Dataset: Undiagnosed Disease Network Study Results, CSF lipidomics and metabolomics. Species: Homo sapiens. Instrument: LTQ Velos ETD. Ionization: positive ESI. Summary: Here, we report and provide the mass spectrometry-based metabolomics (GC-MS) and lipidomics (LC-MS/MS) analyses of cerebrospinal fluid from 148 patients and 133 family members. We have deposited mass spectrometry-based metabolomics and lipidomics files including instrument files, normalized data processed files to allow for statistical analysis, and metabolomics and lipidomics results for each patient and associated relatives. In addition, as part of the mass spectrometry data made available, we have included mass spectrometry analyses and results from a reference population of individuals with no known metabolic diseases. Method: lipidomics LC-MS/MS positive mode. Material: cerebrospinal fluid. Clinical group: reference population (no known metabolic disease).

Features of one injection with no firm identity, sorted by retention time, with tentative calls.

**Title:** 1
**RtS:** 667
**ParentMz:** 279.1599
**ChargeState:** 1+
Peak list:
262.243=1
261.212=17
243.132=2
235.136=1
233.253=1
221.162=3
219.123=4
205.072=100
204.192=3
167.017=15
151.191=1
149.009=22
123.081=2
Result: The ion is C16H23O4+. This scan alone may not settle the call. Much of the strong signal is not assigned to this ion.

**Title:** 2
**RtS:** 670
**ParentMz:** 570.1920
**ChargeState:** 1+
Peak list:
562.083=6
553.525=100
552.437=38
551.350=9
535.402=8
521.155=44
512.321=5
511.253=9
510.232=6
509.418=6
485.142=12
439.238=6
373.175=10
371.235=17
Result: Tentative composition C28H32N3O8S+.

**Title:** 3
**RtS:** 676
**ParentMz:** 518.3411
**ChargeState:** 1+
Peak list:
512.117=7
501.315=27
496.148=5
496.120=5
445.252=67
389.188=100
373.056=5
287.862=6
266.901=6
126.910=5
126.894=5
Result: Tentative composition C30H49NO4P+. Another ion of the same compound would help confirm this. (p = 0.73).
Annotated peaks: 501.315 C30H46O4P+ (NH3 lost); 445.252 C26H38O4P+ (C4H11N lost); 389.188 C22H30O4P+

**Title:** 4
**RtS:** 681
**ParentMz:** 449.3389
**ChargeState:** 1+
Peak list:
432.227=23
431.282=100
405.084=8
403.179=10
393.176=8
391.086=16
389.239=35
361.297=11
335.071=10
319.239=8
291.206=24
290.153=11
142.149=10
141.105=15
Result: Tentative composition C26H45N2O4+. This scan alone may not settle the call.

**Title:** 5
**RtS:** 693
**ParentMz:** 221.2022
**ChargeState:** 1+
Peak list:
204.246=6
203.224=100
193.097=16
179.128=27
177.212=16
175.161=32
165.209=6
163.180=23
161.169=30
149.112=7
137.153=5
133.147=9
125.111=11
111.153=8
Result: Precursor loses CO2 to 177.212, C2H6O to 175.161.

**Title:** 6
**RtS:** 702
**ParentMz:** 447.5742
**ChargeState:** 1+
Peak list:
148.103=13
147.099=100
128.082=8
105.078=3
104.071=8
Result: Small ions: 128.082 C5H10N3O+, 104.071 C4H10NO2+.

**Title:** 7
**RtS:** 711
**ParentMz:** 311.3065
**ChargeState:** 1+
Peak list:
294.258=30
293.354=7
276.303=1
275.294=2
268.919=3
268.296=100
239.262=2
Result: Tentative composition C19H39N2O+. This scan alone may not settle the call. Much of the strong signal is not assigned to this ion.

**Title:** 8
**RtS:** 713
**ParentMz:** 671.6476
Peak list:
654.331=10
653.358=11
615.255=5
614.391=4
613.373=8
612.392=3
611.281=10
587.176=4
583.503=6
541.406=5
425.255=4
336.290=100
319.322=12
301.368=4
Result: Tentatively the lipid FA 22:2 amide (C22H41NO, [2M+H]+). Another ion of the same compound would help confirm this. (p = 0.54).
Annotated peaks: 336.290 C21H38NO2+

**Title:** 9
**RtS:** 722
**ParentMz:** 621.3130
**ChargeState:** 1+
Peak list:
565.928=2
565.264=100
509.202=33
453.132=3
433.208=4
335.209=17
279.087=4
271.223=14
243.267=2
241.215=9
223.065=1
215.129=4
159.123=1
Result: The ion is C33H51O7P2+. This scan alone may not settle the call.

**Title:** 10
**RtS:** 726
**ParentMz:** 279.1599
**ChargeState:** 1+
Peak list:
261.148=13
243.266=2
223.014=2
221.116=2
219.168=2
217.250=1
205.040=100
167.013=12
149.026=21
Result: Ion C16H23O4+, likely [M+H]+ of C16H22O4; structure open. Much of the strong signal is not assigned to this ion.

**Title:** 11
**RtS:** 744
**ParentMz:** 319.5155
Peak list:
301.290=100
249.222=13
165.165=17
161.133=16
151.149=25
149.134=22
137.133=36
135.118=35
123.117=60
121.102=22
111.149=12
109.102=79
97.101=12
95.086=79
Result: Small ions: 109.102 C8H13+, 97.101 C7H13+, 95.086 C7H11+.

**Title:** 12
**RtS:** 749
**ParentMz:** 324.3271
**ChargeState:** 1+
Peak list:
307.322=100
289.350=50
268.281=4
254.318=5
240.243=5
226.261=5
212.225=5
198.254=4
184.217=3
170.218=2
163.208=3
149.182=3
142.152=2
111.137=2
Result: The ion is C21H42NO+. This scan alone may not settle the call.

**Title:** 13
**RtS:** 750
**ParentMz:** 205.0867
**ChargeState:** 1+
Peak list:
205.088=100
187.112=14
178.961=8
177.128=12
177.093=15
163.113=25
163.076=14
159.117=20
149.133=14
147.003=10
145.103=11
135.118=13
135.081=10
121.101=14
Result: Tentative composition C12H13O3+.

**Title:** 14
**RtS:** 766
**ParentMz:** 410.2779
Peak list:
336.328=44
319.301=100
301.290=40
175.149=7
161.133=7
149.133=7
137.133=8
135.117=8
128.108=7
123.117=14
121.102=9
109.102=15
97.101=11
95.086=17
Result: Small ions: 161.133 C12H17+, 149.133 C11H17+, 137.133 C10H17+, 135.117 C10H15+, 128.108 C7H14NO+, 123.117 C9H15+, 121.102 C9H13+, 109.102 C8H13+, 97.101 C7H13+, 95.086 C7H11+.

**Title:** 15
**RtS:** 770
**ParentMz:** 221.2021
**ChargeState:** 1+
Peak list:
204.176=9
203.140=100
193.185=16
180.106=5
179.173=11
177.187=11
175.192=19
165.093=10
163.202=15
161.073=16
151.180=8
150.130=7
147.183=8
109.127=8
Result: Tentative composition C14H25N2+. This scan alone may not settle the call.
